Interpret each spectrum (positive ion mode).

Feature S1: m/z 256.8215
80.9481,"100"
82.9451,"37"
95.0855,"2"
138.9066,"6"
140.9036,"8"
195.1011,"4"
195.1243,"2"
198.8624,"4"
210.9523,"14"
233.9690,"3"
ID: Likely inorganic or metal-containing ion. Estimated probability 0.80. Retention 0.7 min.

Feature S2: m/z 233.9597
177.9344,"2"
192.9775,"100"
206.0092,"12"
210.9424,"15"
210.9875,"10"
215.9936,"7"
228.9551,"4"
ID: Likely inorganic or metal-containing ion. Estimated probability 0.80. Retention 0.6 min.

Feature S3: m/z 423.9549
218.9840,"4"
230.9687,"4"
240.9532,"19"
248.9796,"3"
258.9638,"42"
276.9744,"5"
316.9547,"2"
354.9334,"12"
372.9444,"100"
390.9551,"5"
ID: Likely inorganic or metal-containing ion. Estimated probability 0.80. Retention 0.6 min.

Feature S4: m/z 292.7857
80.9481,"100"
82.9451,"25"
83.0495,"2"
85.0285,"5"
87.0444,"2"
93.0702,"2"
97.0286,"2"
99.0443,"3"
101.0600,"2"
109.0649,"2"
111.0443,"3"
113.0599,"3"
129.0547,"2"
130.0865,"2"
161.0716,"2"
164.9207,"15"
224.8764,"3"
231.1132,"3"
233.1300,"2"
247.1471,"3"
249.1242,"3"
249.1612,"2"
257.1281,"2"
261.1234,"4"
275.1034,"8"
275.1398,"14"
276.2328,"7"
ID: Likely inorganic or metal-containing ion. A better scan would help confirm this. Estimated probability 0.77. Retention 0.7 min.

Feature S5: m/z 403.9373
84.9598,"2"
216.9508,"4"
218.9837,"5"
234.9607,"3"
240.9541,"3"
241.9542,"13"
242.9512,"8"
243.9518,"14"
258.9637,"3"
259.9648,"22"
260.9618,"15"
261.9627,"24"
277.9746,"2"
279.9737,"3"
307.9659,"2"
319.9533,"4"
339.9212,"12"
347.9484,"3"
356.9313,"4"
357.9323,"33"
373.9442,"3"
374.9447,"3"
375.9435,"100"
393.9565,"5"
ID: Likely inorganic or metal-containing ion. Estimated probability 0.80. Retention 0.6 min.

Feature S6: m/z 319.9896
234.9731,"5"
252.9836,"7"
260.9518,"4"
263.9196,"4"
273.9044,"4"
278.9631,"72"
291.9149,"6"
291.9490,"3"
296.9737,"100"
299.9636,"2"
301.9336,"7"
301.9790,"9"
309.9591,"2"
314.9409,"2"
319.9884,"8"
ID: Likely inorganic or metal-containing ion. Estimated probability 0.80. Retention 0.6 min.

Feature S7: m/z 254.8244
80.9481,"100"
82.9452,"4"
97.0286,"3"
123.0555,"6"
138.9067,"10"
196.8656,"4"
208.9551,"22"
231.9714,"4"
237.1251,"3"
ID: Likely inorganic or metal-containing ion. Estimated probability 0.80. Retention 0.7 min.

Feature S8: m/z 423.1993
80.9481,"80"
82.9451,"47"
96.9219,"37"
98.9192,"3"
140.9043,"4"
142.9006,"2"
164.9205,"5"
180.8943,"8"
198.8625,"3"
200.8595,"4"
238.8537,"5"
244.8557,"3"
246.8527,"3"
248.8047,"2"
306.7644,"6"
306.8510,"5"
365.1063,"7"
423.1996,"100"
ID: Ion formula probably C20H32NaO8+. Much of the strong signal is not assigned to this ion. Retention 0.6 min.

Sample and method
Source given for the study: environmental samples
MS platform: Q Exactive
Study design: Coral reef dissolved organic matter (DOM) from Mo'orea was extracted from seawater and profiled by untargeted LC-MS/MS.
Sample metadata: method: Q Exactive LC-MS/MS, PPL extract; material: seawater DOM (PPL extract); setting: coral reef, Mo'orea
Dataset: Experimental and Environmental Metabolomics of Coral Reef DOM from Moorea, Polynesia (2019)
